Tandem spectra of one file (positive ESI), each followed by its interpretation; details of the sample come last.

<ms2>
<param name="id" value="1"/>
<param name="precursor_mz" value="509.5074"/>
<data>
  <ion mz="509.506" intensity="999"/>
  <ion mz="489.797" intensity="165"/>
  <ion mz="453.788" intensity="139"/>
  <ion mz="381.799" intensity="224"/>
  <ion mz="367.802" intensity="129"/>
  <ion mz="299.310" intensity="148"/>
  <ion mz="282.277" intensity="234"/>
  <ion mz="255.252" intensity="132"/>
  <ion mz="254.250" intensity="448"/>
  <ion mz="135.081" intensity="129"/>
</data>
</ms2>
Ion formula probably C32H65N2O2+. This scan alone may not settle the call. Retention time: 423 s.

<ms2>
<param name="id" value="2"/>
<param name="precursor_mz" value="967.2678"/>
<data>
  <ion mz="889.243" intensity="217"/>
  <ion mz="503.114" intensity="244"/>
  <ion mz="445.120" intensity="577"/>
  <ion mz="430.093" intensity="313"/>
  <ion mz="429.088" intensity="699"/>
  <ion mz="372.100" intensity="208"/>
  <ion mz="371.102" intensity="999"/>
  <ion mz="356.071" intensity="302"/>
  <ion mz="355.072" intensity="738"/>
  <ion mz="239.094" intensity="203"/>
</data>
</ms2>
Likely siloxane background ion. This scan alone may not settle the call. Retention time: 437 s.

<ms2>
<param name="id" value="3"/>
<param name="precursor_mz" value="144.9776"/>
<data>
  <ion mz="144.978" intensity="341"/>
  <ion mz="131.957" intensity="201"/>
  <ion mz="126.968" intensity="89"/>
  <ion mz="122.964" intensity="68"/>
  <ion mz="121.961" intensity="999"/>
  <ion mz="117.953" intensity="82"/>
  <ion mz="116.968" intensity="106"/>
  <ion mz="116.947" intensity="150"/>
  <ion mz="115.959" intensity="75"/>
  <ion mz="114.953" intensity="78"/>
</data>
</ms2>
Likely inorganic or metal-containing ion. Retention time: 438 s.

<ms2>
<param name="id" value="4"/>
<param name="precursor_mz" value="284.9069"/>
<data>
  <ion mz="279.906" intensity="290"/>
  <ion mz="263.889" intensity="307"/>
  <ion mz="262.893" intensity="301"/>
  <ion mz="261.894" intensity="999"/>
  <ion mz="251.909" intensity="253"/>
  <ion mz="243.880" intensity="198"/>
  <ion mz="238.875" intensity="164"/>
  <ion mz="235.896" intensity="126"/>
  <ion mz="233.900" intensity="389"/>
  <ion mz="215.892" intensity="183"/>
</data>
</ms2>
Likely inorganic or metal-containing ion. Retention time: 408 s.

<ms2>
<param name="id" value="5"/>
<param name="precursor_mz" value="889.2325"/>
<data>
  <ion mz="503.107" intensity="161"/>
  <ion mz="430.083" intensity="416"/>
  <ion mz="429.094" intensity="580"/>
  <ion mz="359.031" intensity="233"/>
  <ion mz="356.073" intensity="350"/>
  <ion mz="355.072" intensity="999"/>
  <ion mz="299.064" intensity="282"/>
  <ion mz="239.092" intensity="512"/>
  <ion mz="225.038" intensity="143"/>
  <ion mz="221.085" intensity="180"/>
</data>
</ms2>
Likely siloxane background ion. Retention time: 438 s.

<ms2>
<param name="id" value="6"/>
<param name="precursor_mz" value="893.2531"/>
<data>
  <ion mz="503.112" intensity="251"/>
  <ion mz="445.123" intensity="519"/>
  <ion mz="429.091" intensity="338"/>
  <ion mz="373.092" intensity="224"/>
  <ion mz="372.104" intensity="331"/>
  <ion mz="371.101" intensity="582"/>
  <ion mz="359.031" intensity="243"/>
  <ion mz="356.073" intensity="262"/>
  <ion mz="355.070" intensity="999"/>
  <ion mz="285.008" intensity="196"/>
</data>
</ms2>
Likely siloxane background ion. This scan alone may not settle the call. Retention time: 409 s.

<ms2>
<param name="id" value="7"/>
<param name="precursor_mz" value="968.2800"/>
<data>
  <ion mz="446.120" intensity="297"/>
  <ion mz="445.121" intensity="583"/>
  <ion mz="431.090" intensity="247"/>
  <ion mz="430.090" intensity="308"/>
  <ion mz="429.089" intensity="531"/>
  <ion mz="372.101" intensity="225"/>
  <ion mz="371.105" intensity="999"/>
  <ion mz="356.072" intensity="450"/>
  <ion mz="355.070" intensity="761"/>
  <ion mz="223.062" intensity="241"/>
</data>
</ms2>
Likely siloxane background ion. Retention time: 438 s.

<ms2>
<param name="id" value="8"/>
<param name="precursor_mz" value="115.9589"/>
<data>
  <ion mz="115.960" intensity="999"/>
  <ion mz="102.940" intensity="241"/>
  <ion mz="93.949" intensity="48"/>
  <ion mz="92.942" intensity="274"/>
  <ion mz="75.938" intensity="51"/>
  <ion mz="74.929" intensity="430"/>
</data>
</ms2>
Likely inorganic or metal-containing ion. Retention time: 427 s.

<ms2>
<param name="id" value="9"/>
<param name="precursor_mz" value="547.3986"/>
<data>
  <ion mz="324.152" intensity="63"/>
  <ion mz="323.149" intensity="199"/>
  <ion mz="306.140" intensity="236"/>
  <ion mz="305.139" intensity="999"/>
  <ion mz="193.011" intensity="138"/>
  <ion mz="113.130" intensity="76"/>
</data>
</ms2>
Tentatively Tris(2-ethylhexyl)trimellitate, CCCCC(CC)COC(=O)c1ccc(C(=O)OCC(CC)CCCC)c(C(=O)OCC(CC)CCCC)c1 or a related isomer (C33H54O6, [M+H]+). This scan alone may not settle the call. Retention time: 430 s.
Structure candidates for C33H54O6 [M+H]+, most likely first: Tris(2-ethylhexyl)trimellitate, CCCCC(CC)COC(=O)c1ccc(C(=O)OCC(CC)CCCC)c(C(=O)OCC(CC)CCCC)c1, p=34%; trioctyl benzene-1,2,4-tricarboxylate, CCCCCCCCOC(=O)c1ccc(C(=O)OCCCCCCCC)c(C(=O)OCCCCCCCC)c1, p=15%; CCCCCC(C)COC(=O)c1ccc(C(=O)OCCC(C)CCCC)c(C(=O)OCCCCC(C)CC)c1, p=4%; tris(2-methylheptyl) benzene-1,2,4-tricarboxylate, CCCCCC(C)COC(=O)c1ccc(C(=O)OCC(C)CCCCC)c(C(=O)OCC(C)CCCCC)c1, p=4%; not listed, p=43%
Fragment ions: m/z 323.149 C17H23O6+; m/z 305.139 C17H21O5+; m/z 193.011 C9H5O5+

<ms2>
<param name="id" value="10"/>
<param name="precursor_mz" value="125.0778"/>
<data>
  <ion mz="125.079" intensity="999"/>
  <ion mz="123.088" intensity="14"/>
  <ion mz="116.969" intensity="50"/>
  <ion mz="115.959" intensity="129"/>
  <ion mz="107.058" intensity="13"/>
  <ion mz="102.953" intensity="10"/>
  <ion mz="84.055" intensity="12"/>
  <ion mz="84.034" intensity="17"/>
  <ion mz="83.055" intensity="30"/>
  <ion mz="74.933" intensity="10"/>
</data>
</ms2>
Likely inorganic or metal-containing ion. Retention time: 450 s.

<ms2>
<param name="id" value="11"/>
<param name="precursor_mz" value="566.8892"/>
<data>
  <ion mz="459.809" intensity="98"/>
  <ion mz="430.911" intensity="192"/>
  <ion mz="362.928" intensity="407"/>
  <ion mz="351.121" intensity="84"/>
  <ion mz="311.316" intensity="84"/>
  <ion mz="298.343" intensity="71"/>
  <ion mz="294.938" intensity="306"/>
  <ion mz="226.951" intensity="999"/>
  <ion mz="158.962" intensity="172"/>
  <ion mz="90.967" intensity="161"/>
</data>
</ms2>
Likely inorganic or metal-containing ion. Retention time: 451 s.

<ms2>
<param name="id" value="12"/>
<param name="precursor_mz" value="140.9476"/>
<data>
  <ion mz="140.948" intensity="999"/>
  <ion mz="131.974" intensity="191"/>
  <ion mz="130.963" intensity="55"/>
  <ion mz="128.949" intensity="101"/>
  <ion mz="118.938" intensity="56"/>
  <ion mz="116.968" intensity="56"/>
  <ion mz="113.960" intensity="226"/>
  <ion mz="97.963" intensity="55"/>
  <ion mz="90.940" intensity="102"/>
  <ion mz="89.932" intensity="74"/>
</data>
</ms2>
Likely inorganic or metal-containing ion. Retention time: 457 s.

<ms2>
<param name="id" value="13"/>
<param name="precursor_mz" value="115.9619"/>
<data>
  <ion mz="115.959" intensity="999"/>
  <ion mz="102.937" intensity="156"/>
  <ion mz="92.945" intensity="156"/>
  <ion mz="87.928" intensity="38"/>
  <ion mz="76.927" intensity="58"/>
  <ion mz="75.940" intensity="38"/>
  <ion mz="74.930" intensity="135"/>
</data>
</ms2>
Likely inorganic or metal-containing ion. Retention time: 420 s.

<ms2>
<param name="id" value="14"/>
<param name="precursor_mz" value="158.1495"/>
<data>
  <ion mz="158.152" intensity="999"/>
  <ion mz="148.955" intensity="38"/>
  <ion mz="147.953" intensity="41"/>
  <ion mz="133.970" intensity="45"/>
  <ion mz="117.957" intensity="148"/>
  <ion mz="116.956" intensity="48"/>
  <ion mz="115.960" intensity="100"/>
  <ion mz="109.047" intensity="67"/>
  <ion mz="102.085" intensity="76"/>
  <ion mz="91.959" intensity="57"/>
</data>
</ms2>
Likely inorganic or metal-containing ion. This scan alone may not settle the call. Retention time: 415 s.

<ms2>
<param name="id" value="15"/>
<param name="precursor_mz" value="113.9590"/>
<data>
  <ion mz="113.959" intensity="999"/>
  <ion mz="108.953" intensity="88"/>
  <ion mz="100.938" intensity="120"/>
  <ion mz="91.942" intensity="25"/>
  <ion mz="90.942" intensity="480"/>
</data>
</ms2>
Likely inorganic or metal-containing ion. Retention time: 453 s.

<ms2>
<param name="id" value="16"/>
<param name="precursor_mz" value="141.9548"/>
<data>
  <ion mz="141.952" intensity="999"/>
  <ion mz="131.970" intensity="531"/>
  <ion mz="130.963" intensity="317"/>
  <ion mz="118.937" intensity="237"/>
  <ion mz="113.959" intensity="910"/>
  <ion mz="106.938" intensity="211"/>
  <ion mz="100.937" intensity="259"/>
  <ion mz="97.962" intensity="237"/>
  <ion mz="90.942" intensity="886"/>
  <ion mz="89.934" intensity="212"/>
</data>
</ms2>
Likely inorganic or metal-containing ion. Retention time: 456 s.

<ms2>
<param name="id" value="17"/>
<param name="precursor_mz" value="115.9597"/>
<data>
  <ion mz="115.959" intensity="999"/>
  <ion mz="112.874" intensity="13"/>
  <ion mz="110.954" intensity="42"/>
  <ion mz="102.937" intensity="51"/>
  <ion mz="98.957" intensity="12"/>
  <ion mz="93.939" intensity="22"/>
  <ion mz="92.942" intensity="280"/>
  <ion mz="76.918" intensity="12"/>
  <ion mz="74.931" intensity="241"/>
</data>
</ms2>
Likely inorganic or metal-containing ion. Retention time: 449 s.

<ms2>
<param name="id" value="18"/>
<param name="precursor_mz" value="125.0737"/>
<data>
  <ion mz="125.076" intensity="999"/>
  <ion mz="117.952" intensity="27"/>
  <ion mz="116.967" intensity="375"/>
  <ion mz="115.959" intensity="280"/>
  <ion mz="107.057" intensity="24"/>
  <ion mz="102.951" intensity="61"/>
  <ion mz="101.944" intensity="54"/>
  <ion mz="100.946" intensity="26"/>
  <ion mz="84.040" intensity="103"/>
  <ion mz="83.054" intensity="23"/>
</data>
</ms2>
Likely inorganic or metal-containing ion. This scan alone may not settle the call. Retention time: 449 s.

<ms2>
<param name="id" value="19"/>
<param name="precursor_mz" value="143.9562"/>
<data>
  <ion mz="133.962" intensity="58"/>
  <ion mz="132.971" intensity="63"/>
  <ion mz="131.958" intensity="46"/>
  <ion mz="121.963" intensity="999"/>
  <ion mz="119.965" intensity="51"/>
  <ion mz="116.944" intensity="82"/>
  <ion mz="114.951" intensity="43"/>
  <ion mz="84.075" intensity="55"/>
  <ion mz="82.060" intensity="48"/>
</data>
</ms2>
Likely inorganic or metal-containing ion. This scan alone may not settle the call. Retention time: 450 s.

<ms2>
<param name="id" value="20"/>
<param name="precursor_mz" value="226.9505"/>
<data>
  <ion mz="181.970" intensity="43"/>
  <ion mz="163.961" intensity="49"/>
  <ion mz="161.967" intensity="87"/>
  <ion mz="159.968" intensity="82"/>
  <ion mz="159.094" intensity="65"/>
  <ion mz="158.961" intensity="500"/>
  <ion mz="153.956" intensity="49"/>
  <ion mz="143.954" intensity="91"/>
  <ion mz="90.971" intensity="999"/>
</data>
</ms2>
Likely inorganic or metal-containing ion. Retention time: 450 s.

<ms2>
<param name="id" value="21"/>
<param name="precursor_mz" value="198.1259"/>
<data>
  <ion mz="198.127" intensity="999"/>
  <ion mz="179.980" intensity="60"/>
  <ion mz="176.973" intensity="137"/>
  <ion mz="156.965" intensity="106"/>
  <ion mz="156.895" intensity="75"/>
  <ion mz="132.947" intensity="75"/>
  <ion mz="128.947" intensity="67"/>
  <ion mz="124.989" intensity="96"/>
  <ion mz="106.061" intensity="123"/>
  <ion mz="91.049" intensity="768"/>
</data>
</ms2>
The ion is C14H16N+. This scan alone may not settle the call. Much of the strong signal is not assigned to this ion. Retention time: 451 s.

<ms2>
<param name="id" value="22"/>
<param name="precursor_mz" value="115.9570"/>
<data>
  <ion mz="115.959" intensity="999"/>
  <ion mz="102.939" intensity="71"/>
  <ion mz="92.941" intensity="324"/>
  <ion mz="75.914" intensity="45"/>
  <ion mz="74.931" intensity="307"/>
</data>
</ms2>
Likely inorganic or metal-containing ion. Retention time: 429 s.

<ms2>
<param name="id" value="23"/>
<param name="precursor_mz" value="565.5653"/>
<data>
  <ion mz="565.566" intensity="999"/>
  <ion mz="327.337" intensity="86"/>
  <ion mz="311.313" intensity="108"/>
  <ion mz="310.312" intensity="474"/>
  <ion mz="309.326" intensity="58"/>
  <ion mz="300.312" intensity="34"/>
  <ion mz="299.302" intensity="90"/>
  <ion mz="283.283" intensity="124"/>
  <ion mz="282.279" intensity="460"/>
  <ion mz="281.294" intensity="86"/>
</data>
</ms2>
Likely N-[2-(hexadecanoylamino)ethyl]octadecanamide, CCCCCCCCCCCCCCCCCC(=O)NCCNC(=O)CCCCCCCCCCCCCCC or a close isomer (C36H72N2O2, [M+H]+). Retention time: 442 s.
Structure candidates for C36H72N2O2 [M+H]+, most likely first: N-[2-(hexadecanoylamino)ethyl]octadecanamide, CCCCCCCCCCCCCCCCCC(=O)NCCNC(=O)CCCCCCCCCCCCCCC, p=72%; not listed, p=28%
Fragment ions: m/z 565.566 C36H73N2O2+ precursor; m/z 327.337 C20H43N2O+; m/z 310.312 C20H40NO+; m/z 309.326 C20H41N2+; m/z 299.302 C18H39N2O+; m/z 282.279 C18H36NO+; m/z 281.294 C18H37N2+

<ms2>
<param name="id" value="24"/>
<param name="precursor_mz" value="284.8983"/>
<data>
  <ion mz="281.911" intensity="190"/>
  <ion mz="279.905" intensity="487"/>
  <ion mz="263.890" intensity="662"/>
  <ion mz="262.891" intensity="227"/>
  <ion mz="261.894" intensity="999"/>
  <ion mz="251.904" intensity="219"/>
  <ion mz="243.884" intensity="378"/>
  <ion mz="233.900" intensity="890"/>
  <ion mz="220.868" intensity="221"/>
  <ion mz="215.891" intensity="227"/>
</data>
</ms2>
Likely inorganic or metal-containing ion. This scan alone may not settle the call. Retention time: 433 s.

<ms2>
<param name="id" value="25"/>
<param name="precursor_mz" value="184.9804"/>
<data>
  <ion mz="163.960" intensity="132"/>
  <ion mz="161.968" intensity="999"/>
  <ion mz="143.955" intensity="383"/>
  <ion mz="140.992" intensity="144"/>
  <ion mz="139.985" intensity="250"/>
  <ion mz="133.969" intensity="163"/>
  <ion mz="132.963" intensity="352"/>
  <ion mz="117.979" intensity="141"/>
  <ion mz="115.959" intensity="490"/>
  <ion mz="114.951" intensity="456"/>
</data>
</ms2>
Likely inorganic or metal-containing ion. Retention time: 426 s.

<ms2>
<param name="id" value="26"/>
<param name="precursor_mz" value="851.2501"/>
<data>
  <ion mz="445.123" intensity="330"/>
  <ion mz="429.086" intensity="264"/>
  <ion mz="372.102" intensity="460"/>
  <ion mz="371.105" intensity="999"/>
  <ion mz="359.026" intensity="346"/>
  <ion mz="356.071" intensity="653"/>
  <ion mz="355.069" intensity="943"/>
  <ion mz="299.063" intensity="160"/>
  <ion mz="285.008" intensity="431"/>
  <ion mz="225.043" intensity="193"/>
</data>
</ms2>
Likely siloxane background ion. Retention time: 409 s.

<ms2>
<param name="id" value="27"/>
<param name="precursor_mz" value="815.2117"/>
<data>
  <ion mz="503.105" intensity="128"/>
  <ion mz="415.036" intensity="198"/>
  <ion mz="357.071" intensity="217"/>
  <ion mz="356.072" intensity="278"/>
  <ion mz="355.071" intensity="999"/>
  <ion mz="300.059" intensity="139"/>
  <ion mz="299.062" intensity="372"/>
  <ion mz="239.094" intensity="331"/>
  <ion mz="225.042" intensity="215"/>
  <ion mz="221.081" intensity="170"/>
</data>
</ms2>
Likely siloxane background ion. Retention time: 410 s.

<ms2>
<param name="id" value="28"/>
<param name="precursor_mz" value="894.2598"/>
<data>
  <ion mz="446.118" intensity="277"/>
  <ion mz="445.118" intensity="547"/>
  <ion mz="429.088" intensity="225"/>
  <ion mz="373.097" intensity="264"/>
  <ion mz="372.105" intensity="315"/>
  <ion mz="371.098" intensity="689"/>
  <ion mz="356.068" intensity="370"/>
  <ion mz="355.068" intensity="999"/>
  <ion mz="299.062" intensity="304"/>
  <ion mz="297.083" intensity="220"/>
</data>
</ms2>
Likely siloxane background ion. Retention time: 411 s.

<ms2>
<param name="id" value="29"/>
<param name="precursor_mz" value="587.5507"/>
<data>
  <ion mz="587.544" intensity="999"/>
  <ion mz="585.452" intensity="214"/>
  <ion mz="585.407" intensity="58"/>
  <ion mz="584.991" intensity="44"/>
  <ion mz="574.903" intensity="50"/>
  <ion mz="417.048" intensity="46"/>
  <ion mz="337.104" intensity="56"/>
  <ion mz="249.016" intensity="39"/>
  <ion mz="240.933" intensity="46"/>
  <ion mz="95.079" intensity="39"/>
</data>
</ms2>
The ion is C36H72N2NaO2+. Another ion of the same compound would help confirm this. Retention time: 444 s.

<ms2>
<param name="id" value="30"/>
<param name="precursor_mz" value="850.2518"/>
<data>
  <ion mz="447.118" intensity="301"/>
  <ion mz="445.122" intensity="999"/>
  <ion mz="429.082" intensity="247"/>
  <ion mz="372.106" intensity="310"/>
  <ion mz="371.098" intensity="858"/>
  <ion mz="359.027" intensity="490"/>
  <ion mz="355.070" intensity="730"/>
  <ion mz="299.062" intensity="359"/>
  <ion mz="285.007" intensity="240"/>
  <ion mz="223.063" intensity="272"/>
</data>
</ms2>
Likely siloxane background ion. This scan alone may not settle the call. Retention time: 410 s.

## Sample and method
MS platform: maXis
Study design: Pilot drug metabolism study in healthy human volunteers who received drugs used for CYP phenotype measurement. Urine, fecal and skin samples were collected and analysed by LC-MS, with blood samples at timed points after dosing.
Run details: run type: blank
Project: DrugMetabolism
Keywords: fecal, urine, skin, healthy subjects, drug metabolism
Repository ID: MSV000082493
